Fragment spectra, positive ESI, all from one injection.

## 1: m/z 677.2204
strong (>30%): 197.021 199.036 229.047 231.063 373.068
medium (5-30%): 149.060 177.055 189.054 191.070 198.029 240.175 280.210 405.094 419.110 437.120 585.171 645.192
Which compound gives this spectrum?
C34H38NaO13+; most likely C34H38O13 as [M+Na]+. No structure assigned. A better scan would help confirm this. Retention 300 s.
Assigned peaks: 419.110 C22H20NaO7+; 373.068 C20H14NaO6+; 231.063 C11H12NaO4+; 229.047 C11H10NaO4+; 199.036 C10H8NaO3+; 197.021 C10H6NaO3+; 191.070 C11H11O3+; 189.054 C11H9O3+; 177.055 C10H9O3+; 149.060 C9H9O2+

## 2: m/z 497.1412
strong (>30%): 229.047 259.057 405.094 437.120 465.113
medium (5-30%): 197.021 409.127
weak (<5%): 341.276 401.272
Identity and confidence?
Tentative composition C24H26NaO10+. Another ion of the same compound would help confirm this. Retention 300 s.
Assigned peaks: 437.120 C22H22NaO8+; 409.127 C21H22NaO7+; 405.094 C21H18NaO7+; 259.057 C12H12NaO5+; 229.047 C11H10NaO4+; 197.021 C10H6NaO3+

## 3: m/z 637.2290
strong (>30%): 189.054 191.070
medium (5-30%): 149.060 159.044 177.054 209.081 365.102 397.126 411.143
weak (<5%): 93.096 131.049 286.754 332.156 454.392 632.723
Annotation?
Formula candidates: C34H37O12+ (80% of fragment height). Retention 300 s.

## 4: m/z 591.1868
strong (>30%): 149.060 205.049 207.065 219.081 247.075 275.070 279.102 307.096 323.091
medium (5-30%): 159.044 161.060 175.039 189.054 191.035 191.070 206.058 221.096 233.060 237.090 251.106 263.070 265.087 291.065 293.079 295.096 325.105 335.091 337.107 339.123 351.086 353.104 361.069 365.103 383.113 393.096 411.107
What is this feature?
Formula candidates: C33H27N4O7+ (100% of fragment height). Retention 305 s.

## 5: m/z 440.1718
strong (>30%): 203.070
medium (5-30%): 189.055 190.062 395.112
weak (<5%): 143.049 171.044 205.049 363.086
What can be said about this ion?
Tentative composition C24H26NO7+. Another ion of the same compound would help confirm this. Retention 306 s.
Assigned peaks: 395.112 C22H19O7+; 205.049 C11H9O4+; 203.070 C12H11O3+; 189.055 C11H9O3+; 143.049 C10H7O+

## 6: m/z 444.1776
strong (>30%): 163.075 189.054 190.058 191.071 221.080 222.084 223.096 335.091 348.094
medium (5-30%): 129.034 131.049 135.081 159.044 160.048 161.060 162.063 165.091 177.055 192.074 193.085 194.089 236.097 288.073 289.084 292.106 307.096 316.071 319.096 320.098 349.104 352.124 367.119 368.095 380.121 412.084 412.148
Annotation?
Fragments with one fitting formula: 165.091 C10H13O2+, 135.081 C9H11O+. Retention 308 s.

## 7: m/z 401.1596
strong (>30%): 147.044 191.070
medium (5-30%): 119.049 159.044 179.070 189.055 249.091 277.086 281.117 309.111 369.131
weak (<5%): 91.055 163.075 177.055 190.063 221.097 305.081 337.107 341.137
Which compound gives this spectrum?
Formula candidates: C22H25O7+ (79% of fragment height). Top candidate: [M+H]+ of C22H24O7. Under C22H25O7+: fragment formulas: 337.107 C20H17O5+, 281.117 C18H17O3+, 249.091 C17H13O2+, 191.070 C11H11O3+, 189.055 C11H9O3+, 179.070 C10H11O3+, 159.044 C10H7O2+, 147.044 C9H7O2+, 119.049 C8H7O+, 91.055 C7H7+. Retention 313 s.

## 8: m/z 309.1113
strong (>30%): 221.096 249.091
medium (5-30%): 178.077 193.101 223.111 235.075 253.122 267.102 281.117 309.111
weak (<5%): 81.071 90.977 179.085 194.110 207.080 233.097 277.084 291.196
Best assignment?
Tentative composition C19H17O4+. Retention 317 s.
Assigned peaks: 309.111 C19H17O4+ (precursor); 281.117 C18H17O3+; 267.102 C17H15O3+; 253.122 C17H17O2+; 249.091 C17H13O2+; 235.075 C16H11O2+; 223.111 C16H15O+; 221.096 C16H13O+; 193.101 C15H13+; 179.085 C14H11+

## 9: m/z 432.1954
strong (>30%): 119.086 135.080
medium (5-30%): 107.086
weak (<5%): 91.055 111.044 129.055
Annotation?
Formula candidates: C30H26NO2+ (91% of fragment height); C22H30N3O4S+ (100% of fragment height). Top candidate: [M+H]+ of C30H25NO2. Under C30H26NO2+: assigned ions: 135.080 C9H11O+, 119.086 C9H11+, 107.086 C8H11+. Retention 318 s.

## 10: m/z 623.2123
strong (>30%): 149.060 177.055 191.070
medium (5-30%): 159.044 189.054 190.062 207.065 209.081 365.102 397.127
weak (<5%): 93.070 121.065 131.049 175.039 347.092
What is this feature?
Formula candidates: C33H35O12+ (93% of fragment height). Top candidate: [M+H]+ of C33H34O12. Under C33H35O12+: fragments: 397.127 C22H21O7+, 365.102 C21H17O6+, 209.081 C11H13O4+, 207.065 C11H11O4+, 191.070 C11H11O3+, 189.054 C11H9O3+, 177.055 C10H9O3+, 159.044 C10H7O2+, 149.060 C9H9O2+, 93.070 C7H9+. Retention 326 s.

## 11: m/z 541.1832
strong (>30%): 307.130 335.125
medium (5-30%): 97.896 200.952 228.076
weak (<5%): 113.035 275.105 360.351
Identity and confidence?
Formula candidates: C25H34O11P+ (80% of fragment height). Top candidate: [M+H]+ of C25H33O11P. Under C25H34O11P+: fragment formulas: 335.125 C14H24O7P+, 307.130 C13H24O6P+, 113.035 C2H10O3P+. Retention 334 s.

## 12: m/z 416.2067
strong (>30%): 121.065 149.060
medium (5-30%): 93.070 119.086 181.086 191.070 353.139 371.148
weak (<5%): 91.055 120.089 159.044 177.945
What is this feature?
Tentative composition C23H30NO6+. Retention 339 s.
Assigned peaks: 371.148 C21H23O6+; 353.139 C21H21O5+; 191.070 C11H11O3+; 181.086 C10H13O3+; 149.060 C9H9O2+; 121.065 C8H9O+; 119.086 C9H11+; 93.070 C7H9+

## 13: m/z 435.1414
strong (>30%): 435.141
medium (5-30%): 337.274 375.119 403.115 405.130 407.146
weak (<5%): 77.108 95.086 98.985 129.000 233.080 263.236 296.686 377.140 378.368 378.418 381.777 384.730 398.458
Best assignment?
C23H24NaO7+; most likely C23H24O7 as [M+Na]+. No structure assigned. Retention 343 s.
Assigned peaks: 435.141 C23H24NaO7+ (precursor); 407.146 C22H24NaO6+; 405.130 C22H22NaO6+; 403.115 C22H20NaO6+; 377.140 C23H21O5+; 233.080 C11H14NaO4+; 95.086 C7H11+

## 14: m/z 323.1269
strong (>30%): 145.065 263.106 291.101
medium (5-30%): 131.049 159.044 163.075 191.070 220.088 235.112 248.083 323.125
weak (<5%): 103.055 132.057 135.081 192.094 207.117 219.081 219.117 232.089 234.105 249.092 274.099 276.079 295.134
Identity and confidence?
Tentative composition C20H19O4+. Retention 354 s.
Assigned peaks: 323.125 C20H19O4+ (precursor); 291.101 C19H15O3+; 263.106 C18H15O2+; 248.083 C17H12O2+•; 235.112 C17H15O+; 191.070 C11H11O3+; 163.075 C10H11O2+; 159.044 C10H7O2+; 145.065 C10H9O+; 131.049 C9H7O+; 103.055 C8H7+

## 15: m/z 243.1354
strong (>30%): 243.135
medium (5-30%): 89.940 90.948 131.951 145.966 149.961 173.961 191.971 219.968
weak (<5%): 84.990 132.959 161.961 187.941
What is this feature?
Ion formula C14H20NaO2+; adduct and structure open. A better scan would help confirm this. Retention 365 s.

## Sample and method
Sample origin: Stachytarpheta cayennensis
Instrument: Q Exactive
Preparation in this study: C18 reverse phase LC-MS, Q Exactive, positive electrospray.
Extract: methanol-water (4:1)
Latitude and longitude as deposited: 21.59 N, 157.96 W
Material: plant
Method: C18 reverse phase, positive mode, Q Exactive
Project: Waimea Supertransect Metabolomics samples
